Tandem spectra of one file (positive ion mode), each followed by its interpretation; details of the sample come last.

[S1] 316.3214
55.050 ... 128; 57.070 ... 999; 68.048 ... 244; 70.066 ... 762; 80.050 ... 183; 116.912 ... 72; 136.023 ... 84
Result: [M+H]+ of C19H41NO2; a weak lead is 2-[2-hydroxyethyl(pentadecyl)amino]ethanol, CCCCCCCCCCCCCCCN(CCO)CCO or something close to it. Likely class: Organonitrogen compounds. Confidence 0.55. RT = 2.3 min.
Peak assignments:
57.070 = C4H9+
68.048 = C4H6N+
70.066 = C4H8N+
Chance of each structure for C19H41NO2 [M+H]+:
2-[2-hydroxyethyl(pentadecyl)amino]ethanol, CCCCCCCCCCCCCCCN(CCO)CCO: 0.55
something else: 0.45

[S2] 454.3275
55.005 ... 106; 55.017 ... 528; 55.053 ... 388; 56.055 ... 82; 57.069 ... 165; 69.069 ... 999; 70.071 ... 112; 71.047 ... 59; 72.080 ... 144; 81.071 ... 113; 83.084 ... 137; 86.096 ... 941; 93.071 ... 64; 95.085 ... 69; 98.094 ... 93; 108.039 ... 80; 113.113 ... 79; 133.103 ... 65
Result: Low-mass fragments fit 93.071 C7H9+, 86.096 C5H12N+, 83.084 C6H11+, 81.071 C6H9+, 72.080 C4H10N+, 69.069 C5H9+, 57.069 C4H9+, 55.053 C4H7+, 55.017 C3H3O+. Ranked ion formulas (unconfirmed): C29H44NO3+ (75% of fragment height). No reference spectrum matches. RT = 2.3 min

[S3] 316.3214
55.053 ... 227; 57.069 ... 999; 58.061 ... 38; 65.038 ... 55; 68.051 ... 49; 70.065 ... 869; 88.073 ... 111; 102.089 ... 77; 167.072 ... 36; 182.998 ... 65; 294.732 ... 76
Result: [M+H]+ of C19H41NO2; a weak lead is 2-[2-hydroxyethyl(pentadecyl)amino]ethanol, CCCCCCCCCCCCCCCN(CCO)CCO or something close to it. Likely class: Organonitrogen compounds. Confidence 0.55. RT = 2.3 min.
Peak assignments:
55.053 = C4H7+
57.069 = C4H9+
65.038 = C5H5+
70.065 = C4H8N+
Chance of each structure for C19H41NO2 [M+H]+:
2-[2-hydroxyethyl(pentadecyl)amino]ethanol, CCCCCCCCCCCCCCCN(CCO)CCO: 0.55
something else: 0.45

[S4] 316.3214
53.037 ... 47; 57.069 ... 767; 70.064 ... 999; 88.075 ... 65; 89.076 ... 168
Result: [M+H]+ of C19H41NO2; a weak lead is 2-[2-hydroxyethyl(pentadecyl)amino]ethanol, CCCCCCCCCCCCCCCN(CCO)CCO or something close to it. Confidence 0.54. RT = 2.3 min.
Peak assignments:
53.037 = C4H5+
57.069 = C4H9+
70.064 = C4H8N+
88.075 = C4H10NO+
Chance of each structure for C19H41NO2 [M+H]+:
2-[2-hydroxyethyl(pentadecyl)amino]ethanol, CCCCCCCCCCCCCCCN(CCO)CCO: 0.54
something else: 0.46

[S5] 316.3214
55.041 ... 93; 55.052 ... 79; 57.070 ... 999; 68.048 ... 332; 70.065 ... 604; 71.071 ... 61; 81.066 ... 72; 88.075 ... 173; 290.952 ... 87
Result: [M+H]+ of C19H41NO2; a weak lead is 2-[2-hydroxyethyl(pentadecyl)amino]ethanol, CCCCCCCCCCCCCCCN(CCO)CCO or something close to it. Confidence 0.56. RT = 2.3 min.
Peak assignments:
57.070 = C4H9+
68.048 = C4H6N+
70.065 = C4H8N+
88.075 = C4H10NO+
Chance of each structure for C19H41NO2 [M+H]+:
2-[2-hydroxyethyl(pentadecyl)amino]ethanol, CCCCCCCCCCCCCCCN(CCO)CCO: 0.56
something else: 0.44

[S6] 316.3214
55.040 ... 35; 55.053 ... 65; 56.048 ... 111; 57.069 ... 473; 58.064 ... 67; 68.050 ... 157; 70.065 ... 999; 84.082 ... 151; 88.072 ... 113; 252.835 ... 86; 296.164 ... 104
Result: [M+H]+ of C19H41NO2; a weak lead is 2-[2-hydroxyethyl(pentadecyl)amino]ethanol, CCCCCCCCCCCCCCCN(CCO)CCO or something close to it. Confidence 0.54. RT = 2.3 min.
Peak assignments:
55.053 = C4H7+
56.048 = C3H6N+
57.069 = C4H9+
58.064 = C3H8N+
68.050 = C4H6N+
70.065 = C4H8N+
Chance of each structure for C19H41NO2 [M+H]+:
2-[2-hydroxyethyl(pentadecyl)amino]ethanol, CCCCCCCCCCCCCCCN(CCO)CCO: 0.54
something else: 0.46

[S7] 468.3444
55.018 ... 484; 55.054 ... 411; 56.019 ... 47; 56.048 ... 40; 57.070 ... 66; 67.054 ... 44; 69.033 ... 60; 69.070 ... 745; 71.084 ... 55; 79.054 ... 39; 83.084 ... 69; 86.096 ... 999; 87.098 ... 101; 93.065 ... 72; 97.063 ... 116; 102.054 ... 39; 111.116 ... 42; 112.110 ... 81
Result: Ranked ion formulas (unconfirmed): C30H46NO3+ (72% of fragment height). Assuming C30H46NO3+: peaks explained: 111.116 C8H15+, 86.096 C5H12N+, 83.084 C6H11+, 71.084 C5H11+, 69.070 C5H9+, 69.033 C4H5O+, 67.054 C5H7+, 57.070 C4H9+, 55.054 C4H7+, 55.018 C3H3O+. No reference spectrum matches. RT = 2.3 min

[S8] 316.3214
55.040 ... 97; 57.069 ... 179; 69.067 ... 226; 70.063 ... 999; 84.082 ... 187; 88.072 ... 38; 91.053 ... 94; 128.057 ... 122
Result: Best ion formula, uncertain: C19H42NO2+. Confidence 0.58. RT = 2.3 min.
Peak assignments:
57.069 = C4H9+
70.063 = C4H8N+

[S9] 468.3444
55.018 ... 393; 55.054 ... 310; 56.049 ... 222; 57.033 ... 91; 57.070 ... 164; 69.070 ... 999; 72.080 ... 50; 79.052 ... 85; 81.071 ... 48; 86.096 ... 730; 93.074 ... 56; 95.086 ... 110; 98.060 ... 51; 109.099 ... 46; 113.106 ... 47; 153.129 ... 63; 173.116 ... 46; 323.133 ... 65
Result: Ranked ion formulas (unconfirmed): C30H46NO3+ (80% of fragment height). Assuming C30H46NO3+: fragments: 173.116 C9H17O3+, 153.129 C10H17O+, 98.060 C5H8NO+, 95.086 C7H11+, 86.096 C5H12N+, 81.071 C6H9+, 72.080 C4H10N+, 69.070 C5H9+, 57.070 C4H9+, 57.033 C3H5O+, 56.049 C3H6N+, 55.054 C4H7+, 55.018 C3H3O+. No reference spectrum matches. RT = 2.3 min

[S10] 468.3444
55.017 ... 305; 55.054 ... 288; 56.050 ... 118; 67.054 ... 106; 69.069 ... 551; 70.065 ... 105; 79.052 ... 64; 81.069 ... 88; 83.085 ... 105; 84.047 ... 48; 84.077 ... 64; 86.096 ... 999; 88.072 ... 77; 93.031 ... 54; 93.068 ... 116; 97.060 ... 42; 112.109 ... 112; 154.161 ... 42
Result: Ranked ion formulas (unconfirmed): C30H46NO3+ (70% of fragment height). Assuming C30H46NO3+: fragments: 93.068 C7H9+, 86.096 C5H12N+, 83.085 C6H11+, 81.069 C6H9+, 70.065 C4H8N+, 69.069 C5H9+, 67.054 C5H7+, 56.050 C3H6N+, 55.054 C4H7+, 55.017 C3H3O+. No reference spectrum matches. RT = 2.3 min

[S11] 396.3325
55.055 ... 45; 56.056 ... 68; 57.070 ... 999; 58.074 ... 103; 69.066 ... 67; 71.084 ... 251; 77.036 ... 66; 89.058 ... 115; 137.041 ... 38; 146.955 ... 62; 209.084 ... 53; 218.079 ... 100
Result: C20H46NO6+; most likely C20H42O6 as [M+NH4]+. No structure assigned. Likely class: Organooxygen compounds. A better scan would help confirm this. Confidence 0.72. RT = 2.4 min.
Peak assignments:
55.055 = C4H7+
57.070 = C4H9+
89.058 = C4H9O2+
Chance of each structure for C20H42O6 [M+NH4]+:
2-[2-[2-[2-(2-decoxyethoxy)ethoxy]ethoxy]ethoxy]ethanol, CCCCCCCCCCOCCOCCOCCOCCOCCO: 0.27
CCCCCCC(C)CCOCCOCCOCCOCCOCCO: 0.04
something else: 0.69

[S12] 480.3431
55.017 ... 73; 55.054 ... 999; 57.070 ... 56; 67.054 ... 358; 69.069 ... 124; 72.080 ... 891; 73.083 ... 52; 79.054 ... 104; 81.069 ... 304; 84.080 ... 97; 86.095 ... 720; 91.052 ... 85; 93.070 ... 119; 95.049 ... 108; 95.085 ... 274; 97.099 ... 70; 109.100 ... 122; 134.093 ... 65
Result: Low-mass fragments fit 97.099 C7H13+, 95.085 C7H11+, 93.070 C7H9+, 86.095 C5H12N+, 84.080 C5H10N+, 79.054 C6H7+, 72.080 C4H10N+, 69.069 C5H9+, 57.070 C4H9+, 55.054 C4H7+, 55.017 C3H3O+. Ranked ion formulas (unconfirmed): C24H51NO6P+ (91% of fragment height); C31H46NO3+ (91% of fragment height). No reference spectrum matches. RT = 2.4 min

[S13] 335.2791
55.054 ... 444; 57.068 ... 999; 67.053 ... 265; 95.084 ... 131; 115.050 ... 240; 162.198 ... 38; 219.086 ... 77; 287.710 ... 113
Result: C18H39O5+; most likely C18H38O5 as [M+H]+. No structure assigned. A better scan would help confirm this. Confidence 0.91. RT = 2.4 min.
Peak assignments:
55.054 = C4H7+
57.068 = C4H9+
67.053 = C5H7+
95.084 = C7H11+
Chance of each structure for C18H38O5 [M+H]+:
2-[2-[2-(2-decoxyethoxy)ethoxy]ethoxy]ethanol, CCCCCCCCCCOCCOCCOCCOCCO: 0.42
2-[2-[2-[2-(3-methylnonoxy)ethoxy]ethoxy]ethoxy]ethanol, CCCCCCC(C)CCOCCOCCOCCOCCO: 0.05
something else: 0.53

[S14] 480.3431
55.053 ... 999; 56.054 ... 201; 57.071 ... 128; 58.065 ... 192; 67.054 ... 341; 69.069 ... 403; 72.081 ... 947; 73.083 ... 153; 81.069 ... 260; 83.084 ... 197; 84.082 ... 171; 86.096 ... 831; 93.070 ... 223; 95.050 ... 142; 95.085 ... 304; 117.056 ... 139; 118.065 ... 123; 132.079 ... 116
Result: Low-mass fragments fit 86.096 C5H12N+, 84.082 C5H10N+, 83.084 C6H11+, 72.081 C4H10N+, 69.069 C5H9+, 67.054 C5H7+, 58.065 C3H8N+, 57.071 C4H9+, 55.053 C4H7+. Ranked ion formulas (unconfirmed): C24H51NO6P+ (92% of fragment height); C31H46NO3+ (92% of fragment height). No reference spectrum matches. RT = 2.4 min

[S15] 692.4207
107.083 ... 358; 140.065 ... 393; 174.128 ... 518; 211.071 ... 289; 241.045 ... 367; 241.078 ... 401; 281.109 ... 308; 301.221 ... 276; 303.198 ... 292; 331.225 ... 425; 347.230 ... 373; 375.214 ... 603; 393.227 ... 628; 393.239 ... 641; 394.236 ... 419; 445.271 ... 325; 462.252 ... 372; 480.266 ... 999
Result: C33H59N5NaO9+; most likely C33H59N5O9 as [M+Na]+. No structure assigned. A better scan would help confirm this. Confidence 0.82. RT = 2.4 min.
Peak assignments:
174.128 = C12H16N+
303.198 = C11H28N4NaO4+
Chance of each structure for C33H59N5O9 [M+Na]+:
Stephensiolide I, CCCCCCCCCCCC(=O)NC1C(=O)NC(CO)C(=O)NC(CO)C(=O)NC(C(C)C)C(=O)NC(C(C)CC)C(=O)OC1C: 0.11
something else: 0.89

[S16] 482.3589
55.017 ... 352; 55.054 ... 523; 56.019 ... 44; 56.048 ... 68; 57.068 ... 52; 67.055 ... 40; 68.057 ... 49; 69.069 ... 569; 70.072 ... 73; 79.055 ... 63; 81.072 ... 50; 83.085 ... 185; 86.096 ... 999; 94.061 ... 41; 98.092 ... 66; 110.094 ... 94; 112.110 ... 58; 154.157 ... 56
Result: Low-mass fragments fit 154.157 C10H20N+, 86.096 C5H12N+, 83.085 C6H11+, 79.055 C6H7+, 69.069 C5H9+, 56.048 C3H6N+, 55.054 C4H7+, 55.017 C3H3O+. Ranked ion formulas (unconfirmed): C31H48NO3+ (66% of fragment height); C24H53NO6P+ (66% of fragment height). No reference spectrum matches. RT = 2.4 min

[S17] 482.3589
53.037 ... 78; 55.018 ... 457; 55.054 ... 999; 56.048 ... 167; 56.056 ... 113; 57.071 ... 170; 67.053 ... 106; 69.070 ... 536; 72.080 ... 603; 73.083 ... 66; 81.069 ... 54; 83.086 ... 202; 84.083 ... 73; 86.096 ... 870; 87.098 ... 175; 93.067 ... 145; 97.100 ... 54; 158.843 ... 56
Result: Low-mass fragments fit 97.100 C7H13+, 86.096 C5H12N+, 83.086 C6H11+, 72.080 C4H10N+, 69.070 C5H9+, 57.071 C4H9+, 56.048 C3H6N+, 55.054 C4H7+, 55.018 C3H3O+. Ranked ion formulas (unconfirmed): C31H48NO3+ (76% of fragment height); C24H53NO6P+ (76% of fragment height). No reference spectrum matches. RT = 2.4 min

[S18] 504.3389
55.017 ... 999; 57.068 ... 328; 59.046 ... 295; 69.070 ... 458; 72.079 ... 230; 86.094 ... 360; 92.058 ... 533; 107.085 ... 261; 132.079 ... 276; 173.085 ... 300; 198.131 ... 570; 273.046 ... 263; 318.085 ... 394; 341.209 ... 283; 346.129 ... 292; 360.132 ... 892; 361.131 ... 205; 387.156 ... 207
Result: Low-mass fragments fit 107.085 C8H11+, 72.079 C4H10N+, 69.070 C5H9+, 55.017 C3H3O+. No confident formula. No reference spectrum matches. RT = 2.4 min

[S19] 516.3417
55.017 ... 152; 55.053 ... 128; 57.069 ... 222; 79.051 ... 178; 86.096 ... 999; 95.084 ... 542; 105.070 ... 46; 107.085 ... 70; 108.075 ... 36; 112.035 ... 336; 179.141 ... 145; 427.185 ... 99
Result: Low-mass fragments fit 86.096 C5H12N+, 57.069 C4H9+, 55.053 C4H7+, 55.017 C3H3O+. No confident formula. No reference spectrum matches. RT = 2.4 min

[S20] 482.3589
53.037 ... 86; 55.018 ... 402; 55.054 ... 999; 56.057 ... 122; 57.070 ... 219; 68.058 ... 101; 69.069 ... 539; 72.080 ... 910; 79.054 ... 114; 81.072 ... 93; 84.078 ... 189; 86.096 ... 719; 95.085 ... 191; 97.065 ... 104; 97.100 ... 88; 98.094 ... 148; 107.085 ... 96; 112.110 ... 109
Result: Low-mass fragments fit 112.110 C7H14N+, 97.100 C7H13+, 86.096 C5H12N+, 72.080 C4H10N+, 69.069 C5H9+, 57.070 C4H9+, 55.054 C4H7+, 55.018 C3H3O+. Ranked ion formulas (unconfirmed): C31H48NO3+ (81% of fragment height); C24H53NO6P+ (81% of fragment height). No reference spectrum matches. RT = 2.4 min

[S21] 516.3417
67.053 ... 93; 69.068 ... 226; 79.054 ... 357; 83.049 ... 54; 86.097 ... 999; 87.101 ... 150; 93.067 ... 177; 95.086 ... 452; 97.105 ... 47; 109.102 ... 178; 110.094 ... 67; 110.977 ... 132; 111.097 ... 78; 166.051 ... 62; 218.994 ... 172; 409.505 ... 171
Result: Low-mass fragments fit 109.102 C8H13+, 95.086 C7H11+, 86.097 C5H12N+. No confident formula. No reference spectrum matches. RT = 2.4 min

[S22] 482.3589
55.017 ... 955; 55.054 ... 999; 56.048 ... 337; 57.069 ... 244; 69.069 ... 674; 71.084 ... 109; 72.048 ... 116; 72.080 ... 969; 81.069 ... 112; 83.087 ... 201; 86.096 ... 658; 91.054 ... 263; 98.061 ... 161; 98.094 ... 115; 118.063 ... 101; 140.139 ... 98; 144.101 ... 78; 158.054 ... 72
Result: Low-mass fragments fit 86.096 C5H12N+, 72.080 C4H10N+, 71.084 C5H11+, 69.069 C5H9+, 57.069 C4H9+, 56.048 C3H6N+, 55.054 C4H7+, 55.017 C3H3O+. Ranked ion formulas (unconfirmed): C31H48NO3+ (80% of fragment height); C24H53NO6P+ (80% of fragment height). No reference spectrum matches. RT = 2.4 min

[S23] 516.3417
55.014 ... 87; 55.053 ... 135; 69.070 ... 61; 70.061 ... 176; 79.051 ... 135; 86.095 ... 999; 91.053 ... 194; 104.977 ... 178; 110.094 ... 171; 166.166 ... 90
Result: Low-mass fragments fit 86.095 C5H12N+, 69.070 C5H9+, 55.053 C4H7+. Ranked ion formulas (unconfirmed): C25H52NNaO6P+ (84% of fragment height). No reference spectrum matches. RT = 2.4 min

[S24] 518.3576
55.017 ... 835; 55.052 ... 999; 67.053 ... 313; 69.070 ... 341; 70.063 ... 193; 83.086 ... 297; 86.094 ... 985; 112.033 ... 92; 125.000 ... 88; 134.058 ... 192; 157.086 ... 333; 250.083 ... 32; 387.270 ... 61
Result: Tentatively the lipid LPC 19:1 (C27H54NO7P, [M+H-H2O]+). This ion alone may not settle the call. Confidence 0.52. RT = 2.5 min.
Peak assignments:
55.017 = C3H3O+
55.052 = C4H7+
67.053 = C5H7+
69.070 = C5H9+
83.086 = C6H11+
125.000 = C2H6O4P+
157.086 = C8H13O3+

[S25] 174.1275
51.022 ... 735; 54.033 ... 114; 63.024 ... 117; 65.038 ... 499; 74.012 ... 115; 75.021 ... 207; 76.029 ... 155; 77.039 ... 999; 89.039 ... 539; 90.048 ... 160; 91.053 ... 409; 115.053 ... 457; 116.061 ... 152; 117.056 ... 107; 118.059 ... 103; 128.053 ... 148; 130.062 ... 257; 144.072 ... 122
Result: Tentatively 2,2,4-Trimethyl-1,2-dihydroquinoline, CC1=CC(C)(C)Nc2ccccc21 (C12H15N, [M+H]+). Confidence 0.55. RT = 2.5 min.
Peak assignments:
51.022 = C4H3+
54.033 = C3H4N+
63.024 = C5H3+
65.038 = C5H5+
77.039 = C6H5+ (C6H11N lost)
89.039 = C7H5+ (C5H11N lost)
91.053 = C7H7+ (C5H9N lost)
115.053 = C9H7+ (C3H9N lost)
Chance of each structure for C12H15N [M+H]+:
2,2,4-Trimethyl-1,2-dihydroquinoline, CC1=CC(C)(C)Nc2ccccc21: 0.55
something else: 0.45

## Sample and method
Source: Antarctic bacteria
Instrument: Agilent QTOF
Title: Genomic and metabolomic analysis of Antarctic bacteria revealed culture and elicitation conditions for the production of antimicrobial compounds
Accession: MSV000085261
